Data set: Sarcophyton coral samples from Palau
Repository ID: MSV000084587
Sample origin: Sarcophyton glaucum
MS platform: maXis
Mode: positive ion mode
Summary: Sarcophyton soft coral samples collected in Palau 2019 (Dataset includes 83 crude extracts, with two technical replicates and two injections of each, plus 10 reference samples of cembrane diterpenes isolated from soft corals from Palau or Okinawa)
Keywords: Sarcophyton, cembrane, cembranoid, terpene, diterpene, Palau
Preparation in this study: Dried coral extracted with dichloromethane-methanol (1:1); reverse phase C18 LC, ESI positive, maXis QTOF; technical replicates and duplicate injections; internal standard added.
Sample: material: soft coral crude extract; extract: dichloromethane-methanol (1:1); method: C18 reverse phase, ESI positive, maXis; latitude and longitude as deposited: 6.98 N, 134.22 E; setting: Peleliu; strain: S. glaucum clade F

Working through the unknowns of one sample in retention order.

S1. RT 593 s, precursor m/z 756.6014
147.0903 0.05 | 161.1090 0.03 | 184.0511 0.09 | 247.2255 0.05 | 259.2259 0.13 "C15H31O3+" | 260.2298 0.04
276.2538 1.00 "C15H34NO3+" | 277.2561 0.23 | 278.2607 0.04 | 279.0737 0.03 | 294.2662 0.15 | 297.0830 0.03
300.2759 0.19 | 301.2807 0.03 | 338.2946 0.04 | 366.3288 0.07 | 378.3280 0.05 | 396.3398 0.13 "C28H44O+•"
397.3435 0.04 | 546.5195 0.03 | 558.5227 0.26 "C37H68NO2+" | 559.5228 0.10 "C41H67+" | 560.5374 0.09 | 576.5328 0.18
577.5372 0.07 | 738.5878 0.08 "C43H80NO8+ (loss of H2O)" | 739.5933 0.05 | 754.6164 0.05
What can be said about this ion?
Ion formula probably C43H82NO9+. This scan alone may not settle the call.

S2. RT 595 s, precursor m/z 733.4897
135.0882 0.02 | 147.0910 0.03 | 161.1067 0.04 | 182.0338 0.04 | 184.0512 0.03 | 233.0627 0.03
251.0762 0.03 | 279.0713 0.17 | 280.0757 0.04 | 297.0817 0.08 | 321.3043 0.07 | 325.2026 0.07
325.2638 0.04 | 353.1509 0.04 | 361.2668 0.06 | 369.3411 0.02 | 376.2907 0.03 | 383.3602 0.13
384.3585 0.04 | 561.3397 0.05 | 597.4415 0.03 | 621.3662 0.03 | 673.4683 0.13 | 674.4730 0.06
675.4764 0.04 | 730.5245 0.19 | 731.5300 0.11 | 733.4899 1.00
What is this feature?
Precursor loses C2H4O2 to 673.4683. Fragments with one fitting formula: 161.1067 C10H13N2+.

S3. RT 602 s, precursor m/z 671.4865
109.0700 0.02 | 165.0670 0.03 | 173.1103 0.02 | 181.0247 0.04 | 209.0603 0.02 | 253.0529 0.06
265.1781 0.02 | 289.2025 0.03 | 309.1183 0.02 | 315.2190 0.04 | 355.2140 1.00 | 356.2170 0.24
358.2997 0.03 | 367.2206 0.03 | 413.2275 0.02 | 422.2983 0.08 | 608.4409 0.05 | 609.4559 0.03
610.5151 0.08 | 611.4648 0.97 "C37H64NaO5+ (loss of C2H4O2)" | 612.4742 0.40 | 613.4907 0.10 | 614.4961 0.02 | 668.4568 0.06
668.5747 0.03 | 669.4688 0.07 | 669.5859 0.03 | 671.4821 0.43 "C39H68NaO7+ (precursor)"
What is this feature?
Ion formula probably C39H68NaO7+.

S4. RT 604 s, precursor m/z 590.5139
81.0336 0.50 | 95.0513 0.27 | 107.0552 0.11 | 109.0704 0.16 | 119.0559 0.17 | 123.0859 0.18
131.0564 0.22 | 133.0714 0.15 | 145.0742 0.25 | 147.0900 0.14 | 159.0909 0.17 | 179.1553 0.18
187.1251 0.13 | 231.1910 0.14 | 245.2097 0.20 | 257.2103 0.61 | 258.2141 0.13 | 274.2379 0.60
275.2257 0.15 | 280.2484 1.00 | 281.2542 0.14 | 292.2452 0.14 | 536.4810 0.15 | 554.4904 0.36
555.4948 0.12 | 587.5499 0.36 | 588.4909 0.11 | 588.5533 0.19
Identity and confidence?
Precursor loses 2 H2O to 554.4904, 3 H2O to 536.4810. Fragments with one fitting formula: 81.0336 C5H5O+.

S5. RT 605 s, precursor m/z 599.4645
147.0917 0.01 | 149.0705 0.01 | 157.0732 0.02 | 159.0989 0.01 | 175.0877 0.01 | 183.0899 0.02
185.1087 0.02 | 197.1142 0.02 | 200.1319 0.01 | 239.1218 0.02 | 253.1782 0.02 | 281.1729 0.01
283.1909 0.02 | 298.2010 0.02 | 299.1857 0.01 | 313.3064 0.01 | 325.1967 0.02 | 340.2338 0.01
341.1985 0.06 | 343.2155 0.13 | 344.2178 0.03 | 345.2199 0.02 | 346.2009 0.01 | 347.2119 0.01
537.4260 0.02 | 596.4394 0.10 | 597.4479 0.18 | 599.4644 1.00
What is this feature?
Fragments with one fitting formula: 149.0705 C8H9N2O+, 147.0917 C9H11N2+.

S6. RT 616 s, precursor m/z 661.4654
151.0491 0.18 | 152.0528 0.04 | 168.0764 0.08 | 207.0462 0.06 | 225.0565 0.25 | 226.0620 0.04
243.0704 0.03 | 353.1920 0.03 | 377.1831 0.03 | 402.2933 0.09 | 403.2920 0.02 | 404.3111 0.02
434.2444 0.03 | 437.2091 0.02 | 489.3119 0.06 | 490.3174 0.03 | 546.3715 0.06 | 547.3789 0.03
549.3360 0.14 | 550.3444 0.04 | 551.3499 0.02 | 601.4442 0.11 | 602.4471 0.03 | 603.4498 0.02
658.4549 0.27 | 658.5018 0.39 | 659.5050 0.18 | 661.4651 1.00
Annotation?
Ion formula probably C37H66NaO8+. This scan alone may not settle the call.

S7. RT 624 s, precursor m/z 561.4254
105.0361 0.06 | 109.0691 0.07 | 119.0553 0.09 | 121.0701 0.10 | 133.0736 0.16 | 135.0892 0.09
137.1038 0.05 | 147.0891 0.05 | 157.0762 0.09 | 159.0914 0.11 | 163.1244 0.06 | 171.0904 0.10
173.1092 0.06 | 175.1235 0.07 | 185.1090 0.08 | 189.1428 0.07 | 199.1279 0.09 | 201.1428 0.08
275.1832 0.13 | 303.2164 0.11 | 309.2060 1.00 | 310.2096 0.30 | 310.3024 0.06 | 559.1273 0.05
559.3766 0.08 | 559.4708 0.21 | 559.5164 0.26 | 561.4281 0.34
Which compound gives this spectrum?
Fragments with one fitting formula: 159.0914 C10H11N2+, 157.0762 C10H9N2+.

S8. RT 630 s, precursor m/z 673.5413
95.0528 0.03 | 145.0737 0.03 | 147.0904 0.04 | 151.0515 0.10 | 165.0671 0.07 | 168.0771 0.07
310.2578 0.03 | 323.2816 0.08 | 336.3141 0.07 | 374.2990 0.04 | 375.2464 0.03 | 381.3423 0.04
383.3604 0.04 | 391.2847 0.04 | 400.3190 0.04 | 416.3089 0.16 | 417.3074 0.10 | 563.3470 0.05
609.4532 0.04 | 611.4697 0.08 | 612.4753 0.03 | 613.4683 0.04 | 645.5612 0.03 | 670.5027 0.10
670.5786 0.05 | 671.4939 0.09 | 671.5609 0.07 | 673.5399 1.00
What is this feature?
Ion formula probably C42H73O6+. This scan alone may not settle the call.

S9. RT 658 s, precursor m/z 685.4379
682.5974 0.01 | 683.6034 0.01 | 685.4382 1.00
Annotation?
Ion formula C42H63NaO4P+; adduct and structure open. This ion alone may not settle the call.

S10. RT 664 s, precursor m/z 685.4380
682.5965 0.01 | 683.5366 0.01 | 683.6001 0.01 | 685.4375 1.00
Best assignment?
Ion formula C42H63NaO4P+; adduct and structure open. This ion alone may not settle the call.

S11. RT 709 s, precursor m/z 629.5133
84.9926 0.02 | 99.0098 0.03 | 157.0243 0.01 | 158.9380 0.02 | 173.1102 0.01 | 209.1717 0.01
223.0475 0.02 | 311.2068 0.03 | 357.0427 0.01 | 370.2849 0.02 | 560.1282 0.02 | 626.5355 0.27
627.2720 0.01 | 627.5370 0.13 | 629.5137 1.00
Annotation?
Reads as inorganic or metal-containing ion.

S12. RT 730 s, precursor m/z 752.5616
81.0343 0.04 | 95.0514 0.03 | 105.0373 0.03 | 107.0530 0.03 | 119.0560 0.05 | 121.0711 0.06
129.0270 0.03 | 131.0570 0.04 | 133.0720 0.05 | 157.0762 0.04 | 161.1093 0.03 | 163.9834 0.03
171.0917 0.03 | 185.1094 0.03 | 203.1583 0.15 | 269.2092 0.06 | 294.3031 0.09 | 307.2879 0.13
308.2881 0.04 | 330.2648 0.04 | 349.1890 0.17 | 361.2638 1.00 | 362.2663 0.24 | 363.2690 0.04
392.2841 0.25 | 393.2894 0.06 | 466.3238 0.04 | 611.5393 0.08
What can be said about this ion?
Ion formula C43H79NO7P+; adduct and structure open. This scan alone may not settle the call.

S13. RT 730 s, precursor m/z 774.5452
120.9362 0.25 | 123.0871 0.03 | 145.9707 0.11 | 163.9835 0.71 | 176.9660 0.03 | 181.9959 0.04
184.0509 0.54 "C12H8O2+•" | 185.0520 0.05 | 226.9322 0.04 | 307.2874 0.15 | 308.2932 0.06 | 414.2660 0.03
445.2605 0.05 | 463.2161 0.25 | 464.2200 0.06 | 611.5449 0.12 | 612.5400 0.05 | 633.5222 0.44
634.5263 0.22 | 635.5333 0.05 | 651.5321 0.08 | 731.5012 1.00 "C41H73NaO7P+ (loss of C2H5N)" | 732.5069 0.49 | 733.5096 0.14
771.6282 0.09 | 772.5746 0.25 | 772.6330 0.10 | 774.5438 0.86 "C43H78NNaO7P+ (precursor)"
Identity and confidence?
A weak lead: PE O-38:5, C43H78NO7P, [M+Na]+. This ion alone may not settle the call.

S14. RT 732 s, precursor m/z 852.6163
71.0471 0.04 | 85.0653 0.05 "C5H9O+" | 99.0832 0.05 | 113.1013 0.03 | 127.1211 0.03 | 141.1361 0.04
154.9843 0.02 | 155.1537 0.03 | 169.1703 0.02 | 183.1874 0.02 | 184.0506 0.10 | 253.2717 0.03
309.3022 0.03 | 407.2872 0.02 | 425.2981 0.04 | 428.3077 0.06 | 429.3127 0.02 | 665.5862 0.05
666.5915 0.02 | 667.6033 1.00 "C45H79O3+" | 668.6067 0.54 | 669.6102 0.11 | 796.5282 0.02
Annotation?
Ion formula probably C48H87NO9P+.

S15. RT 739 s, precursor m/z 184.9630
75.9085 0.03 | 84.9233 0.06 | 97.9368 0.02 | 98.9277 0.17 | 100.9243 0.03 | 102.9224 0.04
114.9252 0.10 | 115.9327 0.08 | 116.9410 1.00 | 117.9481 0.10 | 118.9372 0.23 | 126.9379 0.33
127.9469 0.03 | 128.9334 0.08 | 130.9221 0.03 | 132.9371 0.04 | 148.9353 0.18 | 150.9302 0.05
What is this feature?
Reads as inorganic or metal-containing ion.

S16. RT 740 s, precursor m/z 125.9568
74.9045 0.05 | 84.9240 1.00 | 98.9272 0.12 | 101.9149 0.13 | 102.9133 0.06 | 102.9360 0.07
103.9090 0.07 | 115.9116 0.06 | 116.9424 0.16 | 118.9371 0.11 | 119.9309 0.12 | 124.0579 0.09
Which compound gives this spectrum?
Reads as inorganic or metal-containing ion.

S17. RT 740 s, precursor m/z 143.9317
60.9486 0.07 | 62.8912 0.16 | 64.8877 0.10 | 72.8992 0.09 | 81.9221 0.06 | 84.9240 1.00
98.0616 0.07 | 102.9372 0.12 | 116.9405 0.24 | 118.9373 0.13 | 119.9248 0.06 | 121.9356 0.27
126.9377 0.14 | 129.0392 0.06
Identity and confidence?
Reads as inorganic or metal-containing ion.

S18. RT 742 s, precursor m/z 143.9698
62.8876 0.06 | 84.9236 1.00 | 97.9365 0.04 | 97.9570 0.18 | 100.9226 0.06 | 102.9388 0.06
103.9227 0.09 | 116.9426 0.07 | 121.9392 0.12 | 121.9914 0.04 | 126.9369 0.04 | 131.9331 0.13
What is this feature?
Reads as inorganic or metal-containing ion.

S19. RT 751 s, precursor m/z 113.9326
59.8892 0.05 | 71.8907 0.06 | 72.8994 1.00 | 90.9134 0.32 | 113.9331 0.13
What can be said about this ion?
Reads as inorganic or metal-containing ion. This scan alone may not settle the call.
